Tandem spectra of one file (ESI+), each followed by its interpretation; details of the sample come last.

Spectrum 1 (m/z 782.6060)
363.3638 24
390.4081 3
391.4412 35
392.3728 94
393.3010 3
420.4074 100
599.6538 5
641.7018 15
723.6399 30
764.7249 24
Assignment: The ion is C45H85NO7P+. A better scan would help confirm this. Much of the strong signal is not assigned to this ion. tR 3749 s.

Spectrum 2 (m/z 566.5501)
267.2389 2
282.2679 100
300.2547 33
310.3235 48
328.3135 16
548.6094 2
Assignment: The ion is C36H72NO3+. A better scan would help confirm this. Much of the strong signal is not assigned to this ion. tR 3711 s.

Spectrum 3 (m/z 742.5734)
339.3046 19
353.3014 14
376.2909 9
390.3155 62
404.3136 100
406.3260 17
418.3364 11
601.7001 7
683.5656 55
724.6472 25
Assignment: Tentative composition C42H81NO7P+. A better scan would help confirm this. tR 3582 s.

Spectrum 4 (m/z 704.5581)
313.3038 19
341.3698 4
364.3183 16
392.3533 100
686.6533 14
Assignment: Tentative composition C39H79NO7P+. A better scan would help confirm this. tR 3634 s.
Peak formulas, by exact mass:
m/z 392.3533 C25H46NO2+

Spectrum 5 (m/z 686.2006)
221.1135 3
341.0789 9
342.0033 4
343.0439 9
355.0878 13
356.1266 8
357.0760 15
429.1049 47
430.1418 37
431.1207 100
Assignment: Reads as siloxane background ion. A better scan would help confirm this. tR 3680 s.

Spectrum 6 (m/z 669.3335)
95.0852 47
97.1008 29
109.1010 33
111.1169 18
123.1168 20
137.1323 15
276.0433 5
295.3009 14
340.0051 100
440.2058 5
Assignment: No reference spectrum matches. Formula: undetermined. Low-mass fragments fit 137.1323 C10H17+, 123.1168 C9H15+, 111.1169 C8H15+, 109.1010 C8H13+, 97.1008 C7H13+, 95.0852 C7H11+. tR 3392 s.

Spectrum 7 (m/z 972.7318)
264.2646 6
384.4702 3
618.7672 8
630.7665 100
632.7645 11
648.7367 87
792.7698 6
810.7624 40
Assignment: The ion is C54H102NO13+. A better scan would help confirm this. tR 3701 s.

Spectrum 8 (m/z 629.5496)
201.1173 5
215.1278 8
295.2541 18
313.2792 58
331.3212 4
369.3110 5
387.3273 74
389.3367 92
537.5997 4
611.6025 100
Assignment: Tentative composition C41H73O4+. Much of the strong signal is not assigned to this ion. tR 3714 s.

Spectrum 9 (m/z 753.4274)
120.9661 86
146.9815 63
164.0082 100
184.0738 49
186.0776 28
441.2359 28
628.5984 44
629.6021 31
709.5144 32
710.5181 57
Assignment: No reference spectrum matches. Formula: undetermined. tR 3732 s.

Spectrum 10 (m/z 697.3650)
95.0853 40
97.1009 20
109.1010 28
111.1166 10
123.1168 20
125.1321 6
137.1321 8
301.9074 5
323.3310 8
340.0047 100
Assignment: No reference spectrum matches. Formula: undetermined. Low-mass fragments fit 137.1321 C10H17+, 125.1321 C9H17+, 123.1168 C9H15+, 111.1166 C8H15+, 109.1010 C8H13+, 97.1009 C7H13+, 95.0853 C7H11+. tR 3561 s.

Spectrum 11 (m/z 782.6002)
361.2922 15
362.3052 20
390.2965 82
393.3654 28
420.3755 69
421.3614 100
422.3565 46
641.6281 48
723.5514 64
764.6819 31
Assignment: Tentative composition C45H83NO7P+. What was isolated is the M+2 isotope of that ion. tR 3686 s.

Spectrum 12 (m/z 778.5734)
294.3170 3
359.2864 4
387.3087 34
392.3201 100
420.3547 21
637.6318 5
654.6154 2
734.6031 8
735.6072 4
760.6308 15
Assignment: Tentative composition C45H81NO7P+. tR 3584 s.

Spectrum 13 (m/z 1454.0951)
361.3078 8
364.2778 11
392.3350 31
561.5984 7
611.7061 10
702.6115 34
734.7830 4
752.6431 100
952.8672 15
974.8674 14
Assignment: Tentative composition C80H156N2NaO14P2+. This ion alone may not settle the call. Much of the strong signal is not assigned to this ion. tR 3499 s.

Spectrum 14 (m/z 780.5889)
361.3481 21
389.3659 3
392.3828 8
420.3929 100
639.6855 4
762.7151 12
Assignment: The ion is C45H83NO7P+. A better scan would help confirm this. tR 3694 s.

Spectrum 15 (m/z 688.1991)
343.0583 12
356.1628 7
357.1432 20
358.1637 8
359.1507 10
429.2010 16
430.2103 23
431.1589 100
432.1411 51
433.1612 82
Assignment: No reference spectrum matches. Candidate ion formulas, none certain: C34H35NNaO13+ (score 0.19, explains 91%). tR 3682 s.

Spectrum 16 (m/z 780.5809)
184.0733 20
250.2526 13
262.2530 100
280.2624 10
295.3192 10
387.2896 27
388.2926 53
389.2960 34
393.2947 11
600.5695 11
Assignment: Tentative composition C45H81NO7P+. What was isolated is the M+2 isotope of that ion. tR 3508 s.

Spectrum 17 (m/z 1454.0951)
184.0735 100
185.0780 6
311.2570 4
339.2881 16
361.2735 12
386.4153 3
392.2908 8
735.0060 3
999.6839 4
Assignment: Tentative composition C80H156N2NaO14P2+. tR 3498 s.

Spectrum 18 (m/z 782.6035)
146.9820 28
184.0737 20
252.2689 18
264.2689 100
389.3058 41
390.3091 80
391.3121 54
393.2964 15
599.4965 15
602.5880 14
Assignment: A weak lead: PE 40:2, C45H86NO8P, [M+H-H2O]+. A better scan would help confirm this. tR 3623 s.
Peak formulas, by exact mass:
m/z 602.5880 C40H76NO2+
m/z 389.3058 C25H41O3+
m/z 264.2689 C18H34N+
m/z 252.2689 C17H34N+
m/z 184.0737 C5H15NO4P+

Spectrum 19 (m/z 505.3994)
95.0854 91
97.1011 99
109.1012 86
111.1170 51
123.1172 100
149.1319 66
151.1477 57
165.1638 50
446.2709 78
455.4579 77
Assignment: Tentative composition C30H53N2O4+. tR 3601 s.
Peak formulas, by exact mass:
m/z 165.1638 C12H21+
m/z 151.1477 C11H19+
m/z 149.1319 C11H17+
m/z 123.1172 C9H15+
m/z 111.1170 C8H15+
m/z 109.1012 C8H13+
m/z 97.1011 C7H13+
m/z 95.0854 C7H11+

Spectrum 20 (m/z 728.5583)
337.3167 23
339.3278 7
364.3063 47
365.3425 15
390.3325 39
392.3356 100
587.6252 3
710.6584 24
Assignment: Tentative composition C41H79NO7P+. A better scan would help confirm this. tR 3542 s.

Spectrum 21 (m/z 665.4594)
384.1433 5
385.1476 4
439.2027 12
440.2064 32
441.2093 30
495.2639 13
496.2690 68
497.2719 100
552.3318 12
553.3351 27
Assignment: The ion is C42H64O4P+. What was isolated is the M+2 isotope of that ion. tR 3523 s.

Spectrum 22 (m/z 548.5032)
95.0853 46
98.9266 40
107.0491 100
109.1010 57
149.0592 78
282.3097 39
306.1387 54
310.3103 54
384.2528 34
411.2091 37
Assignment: Tentative composition C35H66NO3+. tR 3740 s.

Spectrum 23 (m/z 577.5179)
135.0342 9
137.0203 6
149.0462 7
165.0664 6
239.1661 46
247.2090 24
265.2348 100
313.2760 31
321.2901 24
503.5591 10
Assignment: Tentative composition C37H69O4+. A better scan would help confirm this. tR 3680 s.

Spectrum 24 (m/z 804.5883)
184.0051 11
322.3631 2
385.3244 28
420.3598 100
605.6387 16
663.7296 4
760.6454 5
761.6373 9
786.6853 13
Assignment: The ion is C47H83NO7P+. A better scan would help confirm this. tR 3652 s.
Peak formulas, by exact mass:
m/z 420.3598 C23H51NO3P+

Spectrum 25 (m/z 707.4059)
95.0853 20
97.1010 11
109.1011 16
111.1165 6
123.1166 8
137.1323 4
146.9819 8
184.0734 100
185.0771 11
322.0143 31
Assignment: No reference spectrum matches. Formula: undetermined. Low-mass fragments fit 123.1166 C9H15+, 111.1165 C8H15+, 109.1011 C8H13+, 97.1010 C7H13+, 95.0853 C7H11+. tR 3503 s.

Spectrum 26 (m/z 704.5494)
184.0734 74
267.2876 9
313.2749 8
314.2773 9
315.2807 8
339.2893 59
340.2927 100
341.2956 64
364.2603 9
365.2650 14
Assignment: Tentative composition C39H77NO7P+. What was isolated is the M+2 isotope of that ion. tR 3465 s.

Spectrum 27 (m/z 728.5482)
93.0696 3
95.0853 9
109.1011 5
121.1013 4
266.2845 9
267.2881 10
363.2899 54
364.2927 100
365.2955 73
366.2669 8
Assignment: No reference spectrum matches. Formula: undetermined. Low-mass fragments fit 109.1011 C8H13+, 95.0853 C7H11+. tR 3403 s.

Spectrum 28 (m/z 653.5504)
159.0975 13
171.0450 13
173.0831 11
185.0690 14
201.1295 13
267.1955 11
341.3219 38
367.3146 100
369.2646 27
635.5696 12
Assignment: The ion is C43H73O4+. A better scan would help confirm this. tR 3434 s.

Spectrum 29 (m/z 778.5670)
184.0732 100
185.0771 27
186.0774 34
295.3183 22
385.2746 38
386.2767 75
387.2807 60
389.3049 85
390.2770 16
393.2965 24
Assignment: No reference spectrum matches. Formula: undetermined. tR 3462 s.

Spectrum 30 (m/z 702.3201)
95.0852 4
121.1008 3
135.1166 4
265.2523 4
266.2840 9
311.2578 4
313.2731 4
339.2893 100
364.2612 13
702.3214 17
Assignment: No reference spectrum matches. Candidate ion formulas, none certain: C31H54NNaO13P+ (score 0.17, explains 89%). tR 3566 s.

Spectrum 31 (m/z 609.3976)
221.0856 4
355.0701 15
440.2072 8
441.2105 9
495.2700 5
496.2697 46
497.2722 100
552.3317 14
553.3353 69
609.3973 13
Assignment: Tentative composition C38H56O4P+. What was isolated is the M+2 isotope of that ion. tR 3539 s.

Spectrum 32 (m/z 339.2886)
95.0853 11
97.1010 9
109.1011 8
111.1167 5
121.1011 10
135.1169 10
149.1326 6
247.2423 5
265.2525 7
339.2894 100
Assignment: Ion C21H39O3+, likely [M+H-H2O]+ of C21H40O4; structure open. tR 3683 s.
Peak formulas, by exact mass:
m/z 339.2894 precursor
m/z 265.2525 C18H33O+
m/z 247.2423 C18H31+
m/z 149.1326 C11H17+
m/z 135.1169 C10H15+
m/z 121.1011 C9H13+
m/z 111.1167 C8H15+
m/z 109.1011 C8H13+
m/z 97.1010 C7H13+
m/z 95.0853 C7H11+

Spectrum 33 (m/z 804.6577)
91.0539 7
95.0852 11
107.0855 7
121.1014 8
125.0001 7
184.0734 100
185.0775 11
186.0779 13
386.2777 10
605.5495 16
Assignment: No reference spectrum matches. Formula: undetermined. Low-mass fragments fit 121.1014 C9H13+, 107.0855 C8H11+, 95.0852 C7H11+, 91.0539 C7H7+. tR 3481 s.

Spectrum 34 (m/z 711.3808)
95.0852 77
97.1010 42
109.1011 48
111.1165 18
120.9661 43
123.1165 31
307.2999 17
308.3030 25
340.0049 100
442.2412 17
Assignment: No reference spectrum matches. Formula: undetermined. Low-mass fragments fit 123.1165 C9H15+, 111.1165 C8H15+, 109.1011 C8H13+, 97.1010 C7H13+, 95.0852 C7H11+. tR 3659 s.

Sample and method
Species: Homo sapiens
MS platform: LTQ Orbitrap Velos
Method: lipidomics, positive mode
Time: 0 hours
Treatment: MERS-CoV expressing RFP infection
Material: Calu-3 2B4 cells
Title: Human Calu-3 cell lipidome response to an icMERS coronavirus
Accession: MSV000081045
